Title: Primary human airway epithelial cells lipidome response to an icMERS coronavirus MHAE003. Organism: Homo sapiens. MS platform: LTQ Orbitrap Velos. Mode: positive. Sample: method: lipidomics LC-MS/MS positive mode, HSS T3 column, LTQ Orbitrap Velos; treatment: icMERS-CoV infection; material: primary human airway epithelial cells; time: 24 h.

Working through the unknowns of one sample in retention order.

MsmsSpectrum(id=1, parent_mz=363.1711, precursor_charge="1+", rt_seconds=1144, peaks={251.0462: (100, "C12H12O4P+"), 307.1085: (100, "C16H20O4P+ (C4H8 lost)"), 363.1709: (28, "C20H28O4P+ (precursor)")})
-> Tentative composition C20H28O4P+. Likely class: Organic phosphoric acids and derivatives.
Ranked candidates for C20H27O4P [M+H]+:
  bis(4-tert-butylphenyl) hydrogen phosphate, CC(C)(C)c1ccc(OP(=O)(O)Oc2ccc(C(C)(C)C)cc2)cc1 (23%)
  bis(2-tert-butylphenyl) hydrogen phosphate, CC(C)(C)c1ccccc1OP(=O)(O)Oc1ccccc1C(C)(C)C (8%)
  none of these (69%)

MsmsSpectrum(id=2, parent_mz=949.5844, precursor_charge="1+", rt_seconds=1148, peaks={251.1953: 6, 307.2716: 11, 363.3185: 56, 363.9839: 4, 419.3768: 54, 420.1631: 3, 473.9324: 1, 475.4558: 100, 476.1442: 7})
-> Tentative composition C56H87O8P2+. This scan alone may not settle the call.
Ranked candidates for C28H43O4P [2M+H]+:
  bis(2,4-ditert-butylphenyl) hydrogen phosphate, CC(C)(C)c1ccc(OP(=O)(O)Oc2ccc(C(C)(C)C)cc2C(C)(C)C)c(C(C)(C)C)c1 (29%)
  bis(2,6-ditert-butylphenyl) hydrogen phosphate, CC(C)(C)c1cccc(C(C)(C)C)c1OP(=O)(O)Oc1c(C(C)(C)C)cccc1C(C)(C)C (3%)
  none of these (68%)

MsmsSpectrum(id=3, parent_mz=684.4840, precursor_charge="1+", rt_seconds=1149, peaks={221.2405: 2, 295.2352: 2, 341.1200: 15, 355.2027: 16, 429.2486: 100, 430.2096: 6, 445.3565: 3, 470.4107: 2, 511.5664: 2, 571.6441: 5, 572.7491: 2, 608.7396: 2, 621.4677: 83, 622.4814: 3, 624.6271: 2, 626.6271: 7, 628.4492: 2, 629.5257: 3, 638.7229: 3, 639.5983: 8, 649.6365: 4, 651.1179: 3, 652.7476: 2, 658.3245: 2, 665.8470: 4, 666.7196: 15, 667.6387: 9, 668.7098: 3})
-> Reads as siloxane background ion. This scan alone may not settle the call.

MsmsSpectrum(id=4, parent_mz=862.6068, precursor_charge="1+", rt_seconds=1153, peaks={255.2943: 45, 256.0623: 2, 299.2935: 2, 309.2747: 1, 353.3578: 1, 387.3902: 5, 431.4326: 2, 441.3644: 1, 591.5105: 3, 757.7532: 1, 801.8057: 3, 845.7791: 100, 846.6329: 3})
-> Tentative composition C42H88NO16+. This scan alone may not settle the call. Some main peaks are unassigned, so the spectrum may be mixed.

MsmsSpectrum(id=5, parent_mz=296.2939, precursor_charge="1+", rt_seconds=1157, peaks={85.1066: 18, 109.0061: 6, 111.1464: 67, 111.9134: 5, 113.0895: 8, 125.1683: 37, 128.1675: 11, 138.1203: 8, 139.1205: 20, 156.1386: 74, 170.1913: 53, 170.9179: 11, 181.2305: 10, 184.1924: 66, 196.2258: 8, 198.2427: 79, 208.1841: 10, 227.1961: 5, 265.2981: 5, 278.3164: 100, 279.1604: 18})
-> Composition C19H38NO+; not identified further. This scan alone may not settle the call. Some main peaks are unassigned, so the spectrum may be mixed.

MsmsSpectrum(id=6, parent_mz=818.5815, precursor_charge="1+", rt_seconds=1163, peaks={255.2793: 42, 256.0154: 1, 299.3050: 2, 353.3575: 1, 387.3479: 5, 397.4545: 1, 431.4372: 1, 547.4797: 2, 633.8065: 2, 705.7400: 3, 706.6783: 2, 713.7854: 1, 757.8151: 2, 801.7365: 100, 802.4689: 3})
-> Composition C40H84NO15+; not identified further. This scan alone may not settle the call. Some main peaks are unassigned, so the spectrum may be mixed.

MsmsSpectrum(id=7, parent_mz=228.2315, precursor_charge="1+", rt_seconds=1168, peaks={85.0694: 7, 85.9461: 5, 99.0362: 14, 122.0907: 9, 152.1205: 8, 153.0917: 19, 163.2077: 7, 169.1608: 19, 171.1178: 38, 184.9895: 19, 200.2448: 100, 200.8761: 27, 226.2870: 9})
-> Tentative composition C14H30NO+. This scan alone may not settle the call. Some main peaks are unassigned, so the spectrum may be mixed.

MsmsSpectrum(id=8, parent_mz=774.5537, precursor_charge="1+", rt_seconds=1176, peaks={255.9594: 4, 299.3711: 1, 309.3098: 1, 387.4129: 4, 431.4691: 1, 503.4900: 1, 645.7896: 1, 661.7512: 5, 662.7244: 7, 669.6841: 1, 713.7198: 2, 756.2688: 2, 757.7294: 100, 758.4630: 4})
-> Composition C38H80NO14+; not identified further. This scan alone may not settle the call. Some main peaks are unassigned, so the spectrum may be mixed.

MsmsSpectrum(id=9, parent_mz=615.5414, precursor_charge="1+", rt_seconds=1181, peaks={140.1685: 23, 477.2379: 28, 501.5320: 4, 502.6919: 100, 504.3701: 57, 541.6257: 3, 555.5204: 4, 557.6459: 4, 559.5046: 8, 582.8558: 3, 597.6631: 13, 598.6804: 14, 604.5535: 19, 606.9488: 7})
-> Reads as inorganic or metal-containing ion. This scan alone may not settle the call.

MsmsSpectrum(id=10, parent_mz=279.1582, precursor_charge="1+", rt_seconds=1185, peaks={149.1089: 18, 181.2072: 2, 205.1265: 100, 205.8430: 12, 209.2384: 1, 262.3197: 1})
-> Tentative composition C16H23O4+. Some main peaks are unassigned, so the spectrum may be mixed.

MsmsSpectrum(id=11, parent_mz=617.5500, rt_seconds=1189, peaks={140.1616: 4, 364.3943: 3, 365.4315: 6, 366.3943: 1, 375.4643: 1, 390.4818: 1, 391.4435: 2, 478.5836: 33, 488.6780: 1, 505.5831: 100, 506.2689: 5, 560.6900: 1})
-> Reads as inorganic or metal-containing ion. This scan alone may not settle the call.

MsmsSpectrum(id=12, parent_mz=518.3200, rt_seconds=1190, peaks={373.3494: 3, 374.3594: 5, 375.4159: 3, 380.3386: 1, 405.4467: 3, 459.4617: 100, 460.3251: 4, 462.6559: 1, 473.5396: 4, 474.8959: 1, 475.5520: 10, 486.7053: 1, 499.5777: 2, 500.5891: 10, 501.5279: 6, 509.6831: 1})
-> Tentative composition C24H50NNaO7P+. Some main peaks are unassigned, so the spectrum may be mixed.

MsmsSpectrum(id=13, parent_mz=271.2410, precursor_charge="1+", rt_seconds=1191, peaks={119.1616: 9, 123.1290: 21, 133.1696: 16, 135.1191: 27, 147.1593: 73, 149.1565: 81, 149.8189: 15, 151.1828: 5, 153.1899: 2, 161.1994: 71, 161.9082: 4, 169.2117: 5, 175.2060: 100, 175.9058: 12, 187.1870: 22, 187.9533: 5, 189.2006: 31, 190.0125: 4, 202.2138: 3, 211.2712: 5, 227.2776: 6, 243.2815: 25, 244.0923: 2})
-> Composition C20H31+; not identified further. This scan alone may not settle the call. Some main peaks are unassigned, so the spectrum may be mixed.

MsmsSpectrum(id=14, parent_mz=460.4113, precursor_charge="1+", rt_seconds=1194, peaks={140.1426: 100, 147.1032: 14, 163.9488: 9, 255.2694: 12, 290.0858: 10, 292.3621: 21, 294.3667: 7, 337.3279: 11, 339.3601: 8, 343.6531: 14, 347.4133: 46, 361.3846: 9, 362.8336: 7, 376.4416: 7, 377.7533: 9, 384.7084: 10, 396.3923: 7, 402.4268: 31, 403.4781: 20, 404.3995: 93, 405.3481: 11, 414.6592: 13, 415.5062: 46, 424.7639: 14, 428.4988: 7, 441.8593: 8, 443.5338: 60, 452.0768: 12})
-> Tentative composition C30H54NO2+. This scan alone may not settle the call. Some main peaks are unassigned, so the spectrum may be mixed.

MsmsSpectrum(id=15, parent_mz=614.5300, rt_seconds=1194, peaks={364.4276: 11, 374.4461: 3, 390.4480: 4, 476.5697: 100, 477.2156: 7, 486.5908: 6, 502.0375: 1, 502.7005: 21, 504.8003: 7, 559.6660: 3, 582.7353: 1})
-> Reads as inorganic or metal-containing ion. This scan alone may not settle the call.

MsmsSpectrum(id=16, parent_mz=301.2153, precursor_charge="1+", rt_seconds=1195, peaks={135.0800: 1, 140.1429: 2, 149.0593: 2, 161.0956: 2, 175.1109: 1, 188.0826: (14, "C12H12O2+•"), 189.0905: (44, "C12H13O2+"), 189.1295: 2, 199.1112: 2, 215.1060: 2, 216.1139: 8, 217.1216: (100, "C14H17O2+ (C6H12 lost)"), 301.2149: (26, "C20H29O2+ (precursor)")})
-> C20H29O2+; most likely C20H28O2 as [M+H]+. No structure assigned.

MsmsSpectrum(id=17, parent_mz=424.3613, precursor_charge="1+", rt_seconds=1201, peaks={95.0853: (6, "C7H11+"), 97.1010: (8, "C7H13+"), 109.1013: (6, "C8H13+"), 111.1159: 4, 121.1010: 3, 123.1159: 3, 124.1203: 2, 133.0854: 100, 135.0803: 3, 137.0962: 2, 140.1064: 5, 140.1434: 4, 149.0587: 7, 150.0626: 3, 151.0961: (5, "C6H15O4+"), 163.1103: 3, 177.1113: 17, 195.1228: (6, "C8H19O5+"), 239.1482: (12, "C10H23O6+"), 252.2675: 13, 259.1691: 2, 260.1751: 4, 270.2800: 3, 326.2663: (7, "C19H36NO3+ (C3H14O3 lost)"), 367.2371: 4, 368.2429: 4, 406.3357: 2, 406.3680: 3})
-> [M+NH4]+ of C22H46O6; probably Laureth-5, CCCCCCCCCCCCOCCOCCOCCOCCOCCO or a near isomer. Likely class: Organooxygen compounds.
Ranked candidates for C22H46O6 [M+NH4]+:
  Laureth-5, CCCCCCCCCCCCOCCOCCOCCOCCOCCO (73%)
  none of these (27%)

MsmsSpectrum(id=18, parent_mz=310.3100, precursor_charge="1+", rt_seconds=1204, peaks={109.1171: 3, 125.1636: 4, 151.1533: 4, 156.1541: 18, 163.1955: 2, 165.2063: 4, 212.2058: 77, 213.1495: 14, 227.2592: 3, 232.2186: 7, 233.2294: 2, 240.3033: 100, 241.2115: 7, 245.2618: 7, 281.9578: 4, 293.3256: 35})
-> Tentative composition C20H40NO+. This scan alone may not settle the call. Some main peaks are unassigned, so the spectrum may be mixed.

MsmsSpectrum(id=19, parent_mz=363.1708, precursor_charge="1+", rt_seconds=1209, peaks={251.0460: (100, "C12H12O4P+"), 307.1083: (82, "C16H20O4P+ (C4H8 lost)"), 363.1705: (18, "C20H28O4P+ (precursor)")})
-> C20H28O4P+; most likely C20H27O4P as [M+H]+. No structure assigned. Likely class: Organic phosphoric acids and derivatives.
Ranked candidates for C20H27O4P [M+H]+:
  bis(4-tert-butylphenyl) hydrogen phosphate, CC(C)(C)c1ccc(OP(=O)(O)Oc2ccc(C(C)(C)C)cc2)cc1 (28%)
  bis(2-tert-butylphenyl) hydrogen phosphate, CC(C)(C)c1ccccc1OP(=O)(O)Oc1ccccc1C(C)(C)C (8%)
  none of these (64%)
